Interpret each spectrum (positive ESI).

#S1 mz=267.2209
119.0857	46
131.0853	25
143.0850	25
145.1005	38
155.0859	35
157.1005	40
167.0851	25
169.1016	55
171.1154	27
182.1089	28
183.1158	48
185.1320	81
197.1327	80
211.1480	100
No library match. No confident formula. Eluted at 2.6 min.

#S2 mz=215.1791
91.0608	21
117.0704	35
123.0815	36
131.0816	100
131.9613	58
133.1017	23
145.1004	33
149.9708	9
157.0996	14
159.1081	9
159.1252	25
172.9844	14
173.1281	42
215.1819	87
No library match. No confident formula. Small ions: 133.1017 C10H13+, 117.0704 C9H9+. Eluted at 2.7 min.

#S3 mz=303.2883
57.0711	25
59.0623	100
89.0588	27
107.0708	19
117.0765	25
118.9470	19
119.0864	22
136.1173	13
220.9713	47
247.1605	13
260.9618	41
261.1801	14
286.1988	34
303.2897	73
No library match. No confident formula. Small ions: 107.0708 C4H11O3+, 89.0588 C4H9O2+. Eluted at 2.8 min.

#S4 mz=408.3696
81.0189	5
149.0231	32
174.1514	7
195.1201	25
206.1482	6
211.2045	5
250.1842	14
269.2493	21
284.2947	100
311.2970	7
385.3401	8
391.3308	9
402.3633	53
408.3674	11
Ion formula probably C22H50NO5+. The call may need more than this one scan. Eluted at 3.0 min.

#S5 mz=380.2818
60.0821	5
102.1280	100
149.0233	11	C8H5O3+
195.1208	17
251.0512	16
279.0908	6
335.1975	4
335.2831	5
352.2400	48
352.2820	6
352.3179	10
352.3556	10
363.3153	11
380.2774	43	C22H38NO4+ (precursor)
Ion formula probably C22H38NO4+. A better scan would help confirm this. Estimated probability 0.75. Eluted at 3.4 min.

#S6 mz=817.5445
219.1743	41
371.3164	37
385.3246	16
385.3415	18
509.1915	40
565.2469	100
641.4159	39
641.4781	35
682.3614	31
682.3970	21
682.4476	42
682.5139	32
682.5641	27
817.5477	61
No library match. No confident formula. Eluted at 3.5 min.

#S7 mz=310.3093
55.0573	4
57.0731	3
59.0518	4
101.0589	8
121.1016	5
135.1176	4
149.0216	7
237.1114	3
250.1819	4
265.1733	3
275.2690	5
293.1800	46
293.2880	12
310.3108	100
Ion formula probably C20H40NO+. A better scan would help confirm this. Eluted at 3.6 min.

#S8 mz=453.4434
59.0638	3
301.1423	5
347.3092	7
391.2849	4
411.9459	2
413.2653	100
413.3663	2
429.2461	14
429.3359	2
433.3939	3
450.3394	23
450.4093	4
Ion formula probably C28H57N2O2+. This ion alone may not settle the call. Some main peaks are unassigned, so the spectrum may be mixed. Eluted at 3.8 min.

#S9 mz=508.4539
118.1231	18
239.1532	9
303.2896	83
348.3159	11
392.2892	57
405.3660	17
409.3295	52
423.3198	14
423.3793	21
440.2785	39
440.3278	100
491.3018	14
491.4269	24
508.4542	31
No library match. No confident formula. Losses from the precursor: NH3 to 491.4269. Small ions: 118.1231 C6H16NO+. Eluted at 4.1 min.

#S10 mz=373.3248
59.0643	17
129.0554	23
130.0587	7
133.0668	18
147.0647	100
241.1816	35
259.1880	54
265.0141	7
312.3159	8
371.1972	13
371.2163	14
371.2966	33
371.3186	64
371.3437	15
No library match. No confident formula. Small ions: 129.0554 C6H9O3+. Eluted at 4.2 min.

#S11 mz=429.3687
59.0623	19
129.0548	3
147.0651	12	C6H11O4+
241.1798	15	C14H25O3+
259.1904	27	C14H27O4+
357.3046	2
371.2280	3
371.3146	100	C22H43O4+
373.2181	2
373.3208	2
388.3451	5	C22H46NO4+
429.3629	6
Ion formula probably C24H49N2O4+. This ion alone may not settle the call. Estimated probability 0.77. Eluted at 4.2 min.

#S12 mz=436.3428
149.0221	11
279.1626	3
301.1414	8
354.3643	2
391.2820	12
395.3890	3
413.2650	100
Ion formula probably C26H46NO4+. The call may need more than this one scan. Some main peaks are unassigned, so the spectrum may be mixed. Eluted at 5.0 min.

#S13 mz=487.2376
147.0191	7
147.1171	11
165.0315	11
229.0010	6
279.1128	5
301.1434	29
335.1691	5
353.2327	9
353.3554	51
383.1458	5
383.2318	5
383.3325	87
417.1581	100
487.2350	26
Ion formula probably C24H41O6P2+. A better scan would help confirm this. Eluted at 5.1 min.

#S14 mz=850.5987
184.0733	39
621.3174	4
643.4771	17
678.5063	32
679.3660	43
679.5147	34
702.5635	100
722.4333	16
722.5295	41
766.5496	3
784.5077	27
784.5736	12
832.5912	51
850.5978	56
Ion formula probably C48H85NO9P+. Eluted at 5.1 min.

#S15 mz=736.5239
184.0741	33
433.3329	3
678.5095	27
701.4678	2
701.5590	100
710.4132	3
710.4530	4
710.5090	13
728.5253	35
Ion formula probably C42H75NO7P+. A better scan would help confirm this. Some main peaks are unassigned, so the spectrum may be mixed. Eluted at 5.2 min.

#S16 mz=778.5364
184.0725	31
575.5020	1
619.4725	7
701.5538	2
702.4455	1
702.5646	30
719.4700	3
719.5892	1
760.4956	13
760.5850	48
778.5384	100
Ion formula probably C44H77NO8P+. Eluted at 5.2 min.

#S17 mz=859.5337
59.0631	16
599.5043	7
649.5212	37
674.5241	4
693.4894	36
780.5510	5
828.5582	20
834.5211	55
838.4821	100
Ion formula probably C45H80O13P+. Eluted at 5.3 min.

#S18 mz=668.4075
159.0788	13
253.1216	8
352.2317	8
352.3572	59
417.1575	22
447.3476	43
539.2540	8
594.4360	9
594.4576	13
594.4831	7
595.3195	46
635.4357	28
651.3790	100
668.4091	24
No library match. Ranked ion formulas (unconfirmed): C41H54N3O5+ (score 0.22, explains 72%). Losses from the precursor: NH3 to 651.3790. Eluted at 5.3 min.

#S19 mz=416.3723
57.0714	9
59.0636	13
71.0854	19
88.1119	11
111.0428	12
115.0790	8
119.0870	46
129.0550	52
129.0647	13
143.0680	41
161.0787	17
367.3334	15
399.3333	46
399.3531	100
Ion formula probably C24H50NO4+. Some main peaks are unassigned, so the spectrum may be mixed. Eluted at 5.4 min.

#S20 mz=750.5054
165.0880	3
184.0727	41	C5H15NO4P+
185.0754	11
186.0775	6
301.1400	18	C11H26O7P+
413.2672	49
429.2416	3
429.3721	100	C29H49O2+
505.4139	17
505.4483	3
691.4222	27
691.5692	82
738.6353	2
750.5121	64	C42H73NO8P+ (precursor)
Tentatively the lipid PC 34:6 (C42H73NO8P, [M]+). Estimated probability 0.58. Eluted at 5.4 min.

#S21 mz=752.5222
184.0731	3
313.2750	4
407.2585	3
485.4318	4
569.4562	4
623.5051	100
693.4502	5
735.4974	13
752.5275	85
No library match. Ranked ion formulas (unconfirmed): C44H70N3O7+ (score 0.17, explains 100%). Losses from the precursor: NH3 to 735.4974. Eluted at 5.6 min.

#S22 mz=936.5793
695.5021	13
717.4840	9	C42H70O7P+
726.5551	3
727.5594	34
751.5656	81
815.4617	5
836.5228	14	C49H75NO8P+
854.5682	14	C50H81NO8P+
856.5794	5
858.5039	37	C51H73NO8P+
878.5721	21	C52H81NO8P+
894.5774	14	C53H83O9P+•
912.5682	32
936.5775	100	C54H83NO10P+ (precursor)
Tentatively the lipid PS 48:12 (C54H82NO10P, [M+H]+). Estimated probability 0.68. Eluted at 5.7 min.

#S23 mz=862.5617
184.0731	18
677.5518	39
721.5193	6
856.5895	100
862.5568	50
Ion formula probably C48H81NO10P+. Eluted at 5.9 min.

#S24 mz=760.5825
184.0738	47	C5H15NO4P+
313.2727	10	C19H37O3+
597.4907	100	C39H65O4+
732.5554	90	C40H79NO8P+
738.5157	100
760.5804	49	C42H83NO8P+ (precursor)
Tentatively the lipid PC 34:1 (C42H82NO8P, [M+H]+). Estimated probability 0.59. Eluted at 6.0 min.

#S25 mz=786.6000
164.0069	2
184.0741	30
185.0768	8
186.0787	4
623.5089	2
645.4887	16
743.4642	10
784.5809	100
Ion formula probably C44H85NO8P+. Eluted at 6.2 min.

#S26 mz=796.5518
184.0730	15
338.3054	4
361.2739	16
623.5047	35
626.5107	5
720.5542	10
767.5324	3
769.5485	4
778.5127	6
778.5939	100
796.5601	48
Ion formula probably C44H79NO9P+. This ion alone may not settle the call. Eluted at 6.2 min.

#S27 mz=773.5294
184.0729	18	C9H12O4+•
185.0766	3
579.5335	16
580.5408	100
626.5273	4
627.5290	3
628.5264	17
752.5505	5
769.5610	29
Ion formula probably C40H79NaO10P+. Eluted at 6.4 min.

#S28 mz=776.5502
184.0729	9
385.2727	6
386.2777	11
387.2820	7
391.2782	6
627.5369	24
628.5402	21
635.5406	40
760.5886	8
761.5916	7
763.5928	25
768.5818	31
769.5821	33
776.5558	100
Ion formula probably C45H77NO7P+. The selected precursor is its M+2 isotope peak. Eluted at 6.6 min.

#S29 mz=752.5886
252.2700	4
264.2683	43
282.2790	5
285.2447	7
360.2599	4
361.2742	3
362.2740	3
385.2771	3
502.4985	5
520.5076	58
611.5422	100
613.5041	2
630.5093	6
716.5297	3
Ion formula probably C40H82NO11+. The call may need more than this one scan. Eluted at 6.8 min.

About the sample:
Source: Mus musculus
Time: 1 year old
Genotype: Abca1/Abcg1 double knockout, rod specific
Material: retinal tissue
Dataset: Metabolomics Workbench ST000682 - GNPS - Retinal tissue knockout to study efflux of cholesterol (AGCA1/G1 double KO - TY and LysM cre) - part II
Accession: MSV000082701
